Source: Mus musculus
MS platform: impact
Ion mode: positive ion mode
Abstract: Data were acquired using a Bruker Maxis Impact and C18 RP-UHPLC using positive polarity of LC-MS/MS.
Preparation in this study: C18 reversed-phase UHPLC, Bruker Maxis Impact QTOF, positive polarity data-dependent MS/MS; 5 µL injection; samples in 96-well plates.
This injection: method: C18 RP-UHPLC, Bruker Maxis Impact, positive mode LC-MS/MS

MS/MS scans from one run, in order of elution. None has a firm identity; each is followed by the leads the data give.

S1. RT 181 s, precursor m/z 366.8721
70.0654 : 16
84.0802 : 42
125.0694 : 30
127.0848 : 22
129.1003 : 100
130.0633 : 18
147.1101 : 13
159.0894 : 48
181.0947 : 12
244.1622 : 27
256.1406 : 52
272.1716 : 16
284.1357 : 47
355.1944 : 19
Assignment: By mass alone: 84.0802 C5H10N+, 70.0654 C4H8N+. Often a marker: 84.0802 (lysine or pipecolate immonium), 70.0654 (proline immonium); isomers are possible. No formula scored well. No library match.

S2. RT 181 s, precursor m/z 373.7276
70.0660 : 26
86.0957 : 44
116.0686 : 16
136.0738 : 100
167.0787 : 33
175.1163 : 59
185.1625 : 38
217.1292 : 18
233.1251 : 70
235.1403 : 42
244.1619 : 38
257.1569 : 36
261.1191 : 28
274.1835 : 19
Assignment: By mass alone: 116.0686 C5H10NO2+, 86.0957 C5H12N+, 70.0660 C4H8N+. Often a marker: 86.0957 (leucine or isoleucine immonium), 70.0660 (proline immonium); isomers are possible. No formula scored well. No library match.

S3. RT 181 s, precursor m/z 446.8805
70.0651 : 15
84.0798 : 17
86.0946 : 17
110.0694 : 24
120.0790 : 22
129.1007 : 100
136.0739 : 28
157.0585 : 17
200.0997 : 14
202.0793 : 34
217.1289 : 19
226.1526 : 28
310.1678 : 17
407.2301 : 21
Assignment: By mass alone: 86.0946 C5H12N+, 84.0798 C5H10N+, 70.0651 C4H8N+. Often a marker: 86.0946 (leucine or isoleucine immonium), 84.0798 (lysine or pipecolate immonium); isomers are possible. No formula scored well. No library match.
